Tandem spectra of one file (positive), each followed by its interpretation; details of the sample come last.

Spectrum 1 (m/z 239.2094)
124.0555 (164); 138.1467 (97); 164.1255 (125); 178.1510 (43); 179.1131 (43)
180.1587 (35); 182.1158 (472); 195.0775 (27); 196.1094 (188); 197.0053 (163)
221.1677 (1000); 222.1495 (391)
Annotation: Ion formula C14H27N2O+; adduct and structure open. A better scan would help confirm this. Much of the strong signal is not assigned to this ion. Retention 84.0 min.

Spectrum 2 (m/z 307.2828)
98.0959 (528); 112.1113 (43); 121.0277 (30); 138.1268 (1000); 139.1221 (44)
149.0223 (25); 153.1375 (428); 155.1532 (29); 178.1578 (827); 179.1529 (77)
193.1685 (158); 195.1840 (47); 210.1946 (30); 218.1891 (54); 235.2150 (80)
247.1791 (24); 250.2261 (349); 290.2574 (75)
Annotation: [M+H]+ of C18H34N4; a weak lead is CCC1CC(=NN=C2CC(C)(C)NC(C)(C)C2)CC(C)(C)N1 or something close to it. Retention 84.3 min.
Peak formulas, by exact mass: 290.2574 = C18H32N3+ | 250.2261 = C15H28N3+ | 235.2150 = C15H27N2+ | 218.1891 = C15H24N+ | 195.1840 = C12H23N2+ | 193.1685 = C12H21N2+ | 179.1529 = C11H19N2+ | 178.1578 = C12H20N+ | 153.1375 = C9H17N2+ | 139.1221 = C8H15N2+ | 138.1268 = C9H16N+ | 112.1113 = C7H14N+ | 98.0959 = C6H12N+
Structure candidates for C18H34N4 [M+H]+, most likely first: CC1(C)CC(=NN=C2CC(C)(C)NC(C)(C)C2)CC(C)(C)N1 0.22 | CCC1CC(=NN=C2CC(C)(C)NC(C)(C)C2)CC(C)(C)N1 0.09 | something else 0.69

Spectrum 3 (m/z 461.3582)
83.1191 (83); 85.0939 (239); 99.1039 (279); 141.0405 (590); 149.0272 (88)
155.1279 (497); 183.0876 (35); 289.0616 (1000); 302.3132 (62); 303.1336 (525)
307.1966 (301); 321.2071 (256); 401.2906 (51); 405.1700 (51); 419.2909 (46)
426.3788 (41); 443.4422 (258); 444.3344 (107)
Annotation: Tentative composition C29H49O4+. A better scan would help confirm this. Much of the strong signal is not assigned to this ion. Retention 84.3 min.

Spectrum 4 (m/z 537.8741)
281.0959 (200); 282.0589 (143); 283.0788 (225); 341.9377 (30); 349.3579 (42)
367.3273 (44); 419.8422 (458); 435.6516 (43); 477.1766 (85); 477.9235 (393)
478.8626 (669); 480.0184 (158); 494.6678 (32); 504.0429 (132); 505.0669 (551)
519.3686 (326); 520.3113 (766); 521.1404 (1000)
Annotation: Reads as inorganic or metal-containing ion. A better scan would help confirm this. Retention 84.5 min.

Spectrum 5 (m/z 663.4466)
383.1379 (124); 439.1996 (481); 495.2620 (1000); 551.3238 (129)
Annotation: Likely Tris(2,4-di-tert-butylphenyl)phosphate, CC(C)(C)c1ccc(OP(=O)(Oc2ccc(C(C)(C)C)cc2C(C)(C)C)Oc2ccc(C(C)(C)C)cc2C(C)(C)C)c(C(C)(C)C)c1 or a close isomer (C42H63O4P, [M+H]+). Likely class: Organic phosphoric acids and derivatives. Retention 84.6 min.
Peak formulas, by exact mass: 551.3238 = C34H48O4P+ | 495.2620 = C30H40O4P+ | 439.1996 = C26H32O4P+ | 383.1379 = C22H24O4P+
Structure candidates for C42H63O4P [M+H]+, most likely first: Tris(2,4-di-tert-butylphenyl)phosphate, CC(C)(C)c1ccc(OP(=O)(Oc2ccc(C(C)(C)C)cc2C(C)(C)C)Oc2ccc(C(C)(C)C)cc2C(C)(C)C)c(C(C)(C)C)c1 0.43 | tris(3,5-ditert-butylphenyl) phosphate, CC(C)(C)c1cc(OP(=O)(Oc2cc(C(C)(C)C)cc(C(C)(C)C)c2)Oc2cc(C(C)(C)C)cc(C(C)(C)C)c2)cc(C(C)(C)C)c1 0.03 | something else 0.54

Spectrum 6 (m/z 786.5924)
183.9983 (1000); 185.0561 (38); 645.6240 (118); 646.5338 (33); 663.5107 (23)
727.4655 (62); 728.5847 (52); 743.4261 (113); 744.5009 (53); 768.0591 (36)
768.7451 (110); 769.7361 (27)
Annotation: Tentative composition C44H85NO8P+. A better scan would help confirm this. Much of the strong signal is not assigned to this ion. Retention 84.6 min.

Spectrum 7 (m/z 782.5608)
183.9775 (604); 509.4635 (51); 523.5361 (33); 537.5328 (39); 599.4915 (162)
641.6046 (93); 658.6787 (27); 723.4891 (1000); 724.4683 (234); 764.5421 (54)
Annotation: Likely the lipid PC 34:1 (C42H82NO8P, [M+Na]+). Retention 84.6 min.
Peak formulas, by exact mass: 723.4891 = C39H73NaO8P+ | 641.6046 = C40H81O5+

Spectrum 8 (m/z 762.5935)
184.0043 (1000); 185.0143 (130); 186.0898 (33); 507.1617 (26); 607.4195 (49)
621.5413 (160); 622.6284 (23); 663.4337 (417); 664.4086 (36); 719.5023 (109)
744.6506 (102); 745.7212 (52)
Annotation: Tentative composition C42H85NO8P+. Retention 84.1 min.

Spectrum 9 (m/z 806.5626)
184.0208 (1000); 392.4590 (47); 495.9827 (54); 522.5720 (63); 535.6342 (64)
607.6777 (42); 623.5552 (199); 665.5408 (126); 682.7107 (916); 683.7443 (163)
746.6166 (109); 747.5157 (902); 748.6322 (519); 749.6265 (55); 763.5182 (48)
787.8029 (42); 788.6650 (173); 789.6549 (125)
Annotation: Tentative composition C46H81NO8P+. Retention 84.2 min.

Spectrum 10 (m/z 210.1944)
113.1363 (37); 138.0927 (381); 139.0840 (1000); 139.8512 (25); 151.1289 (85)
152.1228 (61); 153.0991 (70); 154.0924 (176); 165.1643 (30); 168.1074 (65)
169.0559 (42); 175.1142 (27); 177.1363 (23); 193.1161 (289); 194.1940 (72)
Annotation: Ion formula C12H24N3+; adduct and structure open. A better scan would help confirm this. Much of the strong signal is not assigned to this ion. Retention 84.0 min.

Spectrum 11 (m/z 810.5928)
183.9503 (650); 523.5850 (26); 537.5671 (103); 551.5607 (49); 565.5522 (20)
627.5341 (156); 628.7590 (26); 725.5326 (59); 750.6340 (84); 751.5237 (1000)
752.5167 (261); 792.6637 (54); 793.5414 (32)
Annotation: Tentatively the lipid PC 38:4 (C46H85NO8P, [M]+). Retention 84.5 min.
Peak formulas, by exact mass: 752.5167 = C42H75NO8P+ | 751.5237 = C43H76O8P+ | 627.5341 = C44H69NO+•

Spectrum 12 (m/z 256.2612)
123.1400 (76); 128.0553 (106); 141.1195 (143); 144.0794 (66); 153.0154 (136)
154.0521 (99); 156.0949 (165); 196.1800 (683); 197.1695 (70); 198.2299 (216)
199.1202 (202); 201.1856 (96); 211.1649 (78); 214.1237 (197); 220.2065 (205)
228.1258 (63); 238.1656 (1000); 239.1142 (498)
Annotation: Tentative composition C16H34NO+. Much of the strong signal is not assigned to this ion. Retention 84.4 min.

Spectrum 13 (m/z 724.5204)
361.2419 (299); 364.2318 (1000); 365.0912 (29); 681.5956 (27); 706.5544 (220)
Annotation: Tentative composition C41H75NO7P+. A better scan would help confirm this. Retention 84.0 min.

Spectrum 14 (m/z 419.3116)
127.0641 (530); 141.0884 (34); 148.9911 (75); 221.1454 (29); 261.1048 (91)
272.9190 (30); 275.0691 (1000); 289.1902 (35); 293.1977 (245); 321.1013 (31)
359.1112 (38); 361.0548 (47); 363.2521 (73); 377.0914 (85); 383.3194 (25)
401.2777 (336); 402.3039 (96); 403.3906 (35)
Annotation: Tentative composition C26H43O4+. A better scan would help confirm this. Much of the strong signal is not assigned to this ion. Retention 84.1 min.

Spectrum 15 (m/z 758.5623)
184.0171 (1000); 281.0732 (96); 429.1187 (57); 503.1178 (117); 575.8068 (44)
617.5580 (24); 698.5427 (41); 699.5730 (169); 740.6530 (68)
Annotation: Tentative composition C42H81NO8P+. A better scan would help confirm this. Retention 84.4 min.

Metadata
Organism: Mus musculus
Study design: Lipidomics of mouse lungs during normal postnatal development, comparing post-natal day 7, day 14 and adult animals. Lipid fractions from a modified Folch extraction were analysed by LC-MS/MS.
This injection: method: LC-MS/MS lipidomics, HSS T3 column, Velos Orbitrap, positive mode; strain: C57BL/6J; material: lung
Dataset: Lipidomics reveals dramatic lipid compositional changes in the maturing postnatal lung
